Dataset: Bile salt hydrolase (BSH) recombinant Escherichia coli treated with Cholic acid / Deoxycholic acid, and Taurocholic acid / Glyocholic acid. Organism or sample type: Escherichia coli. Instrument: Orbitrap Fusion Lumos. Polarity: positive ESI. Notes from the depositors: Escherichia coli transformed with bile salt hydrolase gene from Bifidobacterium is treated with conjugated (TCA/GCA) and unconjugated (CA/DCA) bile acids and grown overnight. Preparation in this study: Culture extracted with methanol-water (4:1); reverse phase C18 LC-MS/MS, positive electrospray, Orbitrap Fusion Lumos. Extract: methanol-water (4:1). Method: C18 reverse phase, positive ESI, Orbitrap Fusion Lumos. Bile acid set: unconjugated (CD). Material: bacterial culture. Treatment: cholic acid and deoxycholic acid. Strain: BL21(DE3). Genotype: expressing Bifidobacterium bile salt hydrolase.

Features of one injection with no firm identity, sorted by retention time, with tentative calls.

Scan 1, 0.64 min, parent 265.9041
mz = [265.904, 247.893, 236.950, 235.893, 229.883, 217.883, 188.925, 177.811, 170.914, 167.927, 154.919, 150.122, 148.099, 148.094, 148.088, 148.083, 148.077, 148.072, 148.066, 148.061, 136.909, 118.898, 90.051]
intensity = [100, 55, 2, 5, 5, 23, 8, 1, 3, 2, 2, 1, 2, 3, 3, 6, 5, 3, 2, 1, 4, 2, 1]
Reads as inorganic or metal-containing ion.

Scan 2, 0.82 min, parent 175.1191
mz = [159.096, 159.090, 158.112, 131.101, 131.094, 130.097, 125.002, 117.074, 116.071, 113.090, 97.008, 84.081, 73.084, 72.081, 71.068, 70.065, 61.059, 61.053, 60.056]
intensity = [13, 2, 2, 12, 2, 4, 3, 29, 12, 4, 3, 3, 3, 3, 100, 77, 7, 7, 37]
Composition C6H15N4O2+; not identified further. Much of the strong signal is not assigned to this ion.

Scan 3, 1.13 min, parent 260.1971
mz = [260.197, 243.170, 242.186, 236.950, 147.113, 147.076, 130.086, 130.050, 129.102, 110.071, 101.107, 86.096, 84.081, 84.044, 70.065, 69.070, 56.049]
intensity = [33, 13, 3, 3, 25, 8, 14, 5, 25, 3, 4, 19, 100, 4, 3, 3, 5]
Tentatively H-Lys-Leu-OH, CC(C)CC(NC(=O)C(N)CCCCN)C(=O)O or a related isomer (C12H25N3O3, [M+H]+). Class: Carboxylic acids and derivatives.
Annotated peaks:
260.197 C12H26N3O3+ precursor
243.170 C12H23N2O3+ (NH3 lost)
147.113 C6H15N2O2+
147.076 C5H11N2O3+
130.086 C6H12NO2+
130.050 C5H8NO3+
129.102 C6H13N2O+
86.096 C5H12N+
84.081 C5H10N+
84.044 C4H6NO+
56.049 C3H6N+
Ranked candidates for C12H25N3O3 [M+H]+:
H-Lys-Leu-OH, CC(C)CC(NC(=O)C(N)CCCCN)C(=O)O (0.57)
Lysyl-Isoleucine, CCC(C)C(NC(=O)C(N)CCCCN)C(=O)O (0.04)
none of these (0.39)

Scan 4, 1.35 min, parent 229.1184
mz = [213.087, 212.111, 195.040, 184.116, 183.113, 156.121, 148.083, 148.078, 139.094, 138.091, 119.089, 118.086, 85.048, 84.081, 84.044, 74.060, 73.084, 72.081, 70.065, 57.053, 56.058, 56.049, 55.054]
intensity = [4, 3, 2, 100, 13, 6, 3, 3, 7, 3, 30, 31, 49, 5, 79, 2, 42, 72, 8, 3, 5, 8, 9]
Composition C10H17N2O4+; not identified further. Much of the strong signal is not assigned to this ion.

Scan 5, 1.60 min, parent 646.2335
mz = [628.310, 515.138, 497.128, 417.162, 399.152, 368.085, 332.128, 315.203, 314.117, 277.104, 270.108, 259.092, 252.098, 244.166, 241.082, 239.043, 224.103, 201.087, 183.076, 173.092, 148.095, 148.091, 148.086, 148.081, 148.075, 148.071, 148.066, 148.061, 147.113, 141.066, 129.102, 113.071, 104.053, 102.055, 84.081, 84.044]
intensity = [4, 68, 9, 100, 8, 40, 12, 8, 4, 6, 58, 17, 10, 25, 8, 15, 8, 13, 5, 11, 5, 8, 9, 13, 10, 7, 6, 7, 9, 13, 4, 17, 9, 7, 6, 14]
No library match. No confident formula. By mass alone: 173.092 C7H13N2O3+, 147.113 C6H15N2O2+, 141.066 C6H9N2O2+, 113.071 C5H9N2O+, 102.055 C4H8NO2+, 84.081 C5H10N+, 84.044 C4H6NO+.

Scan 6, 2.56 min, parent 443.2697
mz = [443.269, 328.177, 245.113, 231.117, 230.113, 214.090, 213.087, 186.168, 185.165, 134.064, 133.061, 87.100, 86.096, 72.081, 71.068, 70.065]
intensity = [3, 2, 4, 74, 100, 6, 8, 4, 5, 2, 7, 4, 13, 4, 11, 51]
Likely formula C20H35N5O6 ([M+H]+, ion C20H36N5O6+). The selected precursor is its M+1 isotope peak.

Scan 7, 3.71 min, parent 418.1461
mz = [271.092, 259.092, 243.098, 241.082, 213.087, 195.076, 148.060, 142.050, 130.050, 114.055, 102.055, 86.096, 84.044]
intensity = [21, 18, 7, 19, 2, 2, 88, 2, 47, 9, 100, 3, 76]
Likely formula C16H23N3O10 ([M+H]+, ion C16H24N3O10+).
Annotated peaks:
271.092 C11H15N2O6+
259.092 C10H15N2O6+
243.098 C10H15N2O5+
241.082 C10H13N2O5+
130.050 C5H8NO3+
114.055 C5H8NO2+
102.055 C4H8NO2+
84.044 C4H6NO+

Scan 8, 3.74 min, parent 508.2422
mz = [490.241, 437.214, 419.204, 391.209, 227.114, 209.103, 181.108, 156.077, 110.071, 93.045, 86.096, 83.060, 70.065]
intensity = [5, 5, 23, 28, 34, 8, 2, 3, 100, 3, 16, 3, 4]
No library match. No confident formula. By mass alone: 110.071 C5H8N3+, 86.096 C5H12N+.

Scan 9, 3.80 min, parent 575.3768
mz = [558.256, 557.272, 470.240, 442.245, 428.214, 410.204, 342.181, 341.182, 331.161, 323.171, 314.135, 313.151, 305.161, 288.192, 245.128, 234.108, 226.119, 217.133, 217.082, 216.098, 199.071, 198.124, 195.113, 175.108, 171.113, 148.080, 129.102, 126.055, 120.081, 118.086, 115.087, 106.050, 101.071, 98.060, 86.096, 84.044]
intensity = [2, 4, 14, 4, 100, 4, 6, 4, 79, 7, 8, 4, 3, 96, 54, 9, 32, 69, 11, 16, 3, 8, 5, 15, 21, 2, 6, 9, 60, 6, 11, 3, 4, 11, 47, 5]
Composition C26H51N6O8+; not identified further. This scan alone may not settle the call.
Annotated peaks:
428.214 C20H32N2O8+•
331.161 C13H23N4O6+
314.135 C13H20N3O6+
313.151 C13H21N4O5+
288.192 C13H26N3O4+
245.128 C14H17N2O2+
234.108 C8H16N3O5+
226.119 C10H16N3O3+
217.133 C13H17N2O+
217.082 C8H13N2O5+
216.098 C8H14N3O4+
198.124 C9H16N3O2+
195.113 C10H15N2O2+
175.108 C7H15N2O3+
171.113 C8H15N2O2+
129.102 C6H13N2O+
126.055 C6H8NO2+
120.081 C8H10N+
118.086 C5H12NO2+
115.087 C5H11N2O+
98.060 C5H8NO+
86.096 C5H12N+
84.044 C4H6NO+

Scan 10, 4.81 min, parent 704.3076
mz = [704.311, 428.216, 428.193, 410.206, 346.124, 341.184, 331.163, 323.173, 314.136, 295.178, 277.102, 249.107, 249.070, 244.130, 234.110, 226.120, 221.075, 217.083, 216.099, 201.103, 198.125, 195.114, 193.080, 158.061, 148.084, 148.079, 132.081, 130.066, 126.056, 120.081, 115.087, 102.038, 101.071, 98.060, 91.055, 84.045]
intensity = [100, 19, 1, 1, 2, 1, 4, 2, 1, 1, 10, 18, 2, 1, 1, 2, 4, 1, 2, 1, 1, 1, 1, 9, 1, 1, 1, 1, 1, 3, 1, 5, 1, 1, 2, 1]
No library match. No confident formula. By mass alone: 91.055 C7H7+.

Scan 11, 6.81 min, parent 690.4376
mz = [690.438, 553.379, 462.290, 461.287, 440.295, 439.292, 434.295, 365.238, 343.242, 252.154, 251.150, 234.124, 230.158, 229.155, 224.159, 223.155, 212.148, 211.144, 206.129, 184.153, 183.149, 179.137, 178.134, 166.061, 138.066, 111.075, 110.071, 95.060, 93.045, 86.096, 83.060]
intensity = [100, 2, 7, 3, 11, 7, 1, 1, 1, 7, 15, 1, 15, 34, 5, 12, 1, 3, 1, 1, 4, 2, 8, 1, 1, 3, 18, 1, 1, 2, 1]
Tentatively CC(C)CC(N)C(=O)NC(Cc1cnc[nH]1)C(=O)NC(CC(C)C)C(=O)N1CCCC1C(=O)NC(CC(C)C)C(=O)N1CCCC1C(=O)O or a related isomer (C34H56N8O7, [M+H]+). The selected precursor is its M+1 isotope peak.

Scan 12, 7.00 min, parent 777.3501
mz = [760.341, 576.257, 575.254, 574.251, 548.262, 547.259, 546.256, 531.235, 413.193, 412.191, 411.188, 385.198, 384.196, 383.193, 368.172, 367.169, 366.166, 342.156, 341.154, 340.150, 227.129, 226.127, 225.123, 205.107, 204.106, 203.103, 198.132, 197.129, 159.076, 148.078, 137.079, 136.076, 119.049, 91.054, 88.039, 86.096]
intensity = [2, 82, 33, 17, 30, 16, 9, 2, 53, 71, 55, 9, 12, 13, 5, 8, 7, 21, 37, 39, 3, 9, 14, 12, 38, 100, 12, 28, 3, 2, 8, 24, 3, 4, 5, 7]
Likely formula C35H49N7O13 ([M+H]+, ion C35H50N7O13+). The selected precursor is its M+1 isotope peak.

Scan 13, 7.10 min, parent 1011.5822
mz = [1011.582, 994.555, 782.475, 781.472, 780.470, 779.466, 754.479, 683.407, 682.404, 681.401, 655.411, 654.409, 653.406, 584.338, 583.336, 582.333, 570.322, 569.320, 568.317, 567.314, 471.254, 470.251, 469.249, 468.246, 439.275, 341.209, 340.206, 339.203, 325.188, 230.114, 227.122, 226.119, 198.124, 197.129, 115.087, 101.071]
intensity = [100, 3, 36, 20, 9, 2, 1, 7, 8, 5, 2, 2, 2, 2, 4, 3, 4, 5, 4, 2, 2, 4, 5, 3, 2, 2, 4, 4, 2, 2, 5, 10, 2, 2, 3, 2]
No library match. No confident formula. By mass alone: 115.087 C5H11N2O+, 101.071 C4H9N2O+.

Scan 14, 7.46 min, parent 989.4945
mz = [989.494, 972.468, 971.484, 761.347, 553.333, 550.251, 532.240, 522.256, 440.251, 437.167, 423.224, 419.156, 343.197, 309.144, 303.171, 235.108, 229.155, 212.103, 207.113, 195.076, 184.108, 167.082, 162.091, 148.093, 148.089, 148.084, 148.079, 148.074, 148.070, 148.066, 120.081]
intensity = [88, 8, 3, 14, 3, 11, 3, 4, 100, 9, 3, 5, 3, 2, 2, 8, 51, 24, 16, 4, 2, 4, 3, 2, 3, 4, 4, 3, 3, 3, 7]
Likely formula C45H68N10O15 ([M+H]+, ion C45H69N10O15+).
Annotated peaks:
989.494 C45H69N10O15+ precursor
972.468 C45H66N9O15+ (NH3 lost)
235.108 C12H15N2O3+
229.155 C11H21N2O3+
212.103 C9H14N3O3+
207.113 C11H15N2O2+
195.076 C9H11N2O3+
167.082 C8H11N2O2+
120.081 C8H10N+

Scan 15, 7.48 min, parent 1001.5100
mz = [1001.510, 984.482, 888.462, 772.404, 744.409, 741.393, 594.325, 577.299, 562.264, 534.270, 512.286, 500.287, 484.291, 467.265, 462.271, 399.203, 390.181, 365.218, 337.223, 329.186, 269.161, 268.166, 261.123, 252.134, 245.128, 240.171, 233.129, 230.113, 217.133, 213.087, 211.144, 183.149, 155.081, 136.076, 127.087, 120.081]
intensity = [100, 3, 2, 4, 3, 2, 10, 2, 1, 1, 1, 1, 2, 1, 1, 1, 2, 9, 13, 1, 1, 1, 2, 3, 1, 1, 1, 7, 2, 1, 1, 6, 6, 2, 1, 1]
Tentatively CCC(C)C(NC(=O)C1CCCN1C(=O)CNC(=O)C1CCCN1C(=O)C(Cc1ccccc1)NC(=O)C1CCCN1C(=O)C(N)Cc1ccc(O)cc1)C(=O)N1CCCC1C(=O)NC(CC(N)=O)C(=O)O or a related isomer (C50H68N10O12, [M+H]+).
Annotated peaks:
1001.510 C50H69N10O12+ precursor
984.482 C50H66N9O12+ (NH3 lost)
594.325 C27H44N7O8+
390.181 C23H24N3O3+
337.223 C17H29N4O3+
329.186 C19H25N2O3+
269.161 C12H21N4O3+
268.166 C13H22N3O3+
261.123 C14H17N2O3+
252.134 C12H18N3O3+
245.128 C14H17N2O2+
240.171 C12H22N3O2+
233.129 C13H17N2O2+
230.113 C9H16N3O4+
217.133 C13H17N2O+
213.087 C9H13N2O4+
211.144 C11H19N2O2+
183.149 C10H19N2O+
155.081 C7H11N2O2+
136.076 C8H10NO+
127.087 C6H11N2O+
120.081 C8H10N+
Ranked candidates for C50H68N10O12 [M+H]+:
CCC(C)C(NC(=O)C1CCCN1C(=O)CNC(=O)C1CCCN1C(=O)C(Cc1ccccc1)NC(=O)C1CCCN1C(=O)C(N)Cc1ccc(O)cc1)C(=O)N1CCCC1C(=O)NC(CC(N)=O)C(=O)O (0.38)
none of these (0.62)

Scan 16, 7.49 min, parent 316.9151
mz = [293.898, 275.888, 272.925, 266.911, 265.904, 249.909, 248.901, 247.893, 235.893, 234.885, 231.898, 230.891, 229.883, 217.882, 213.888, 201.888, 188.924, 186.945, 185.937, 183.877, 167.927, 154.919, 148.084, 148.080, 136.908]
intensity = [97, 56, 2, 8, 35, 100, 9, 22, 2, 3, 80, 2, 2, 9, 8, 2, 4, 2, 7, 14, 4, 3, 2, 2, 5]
Reads as inorganic or metal-containing ion.
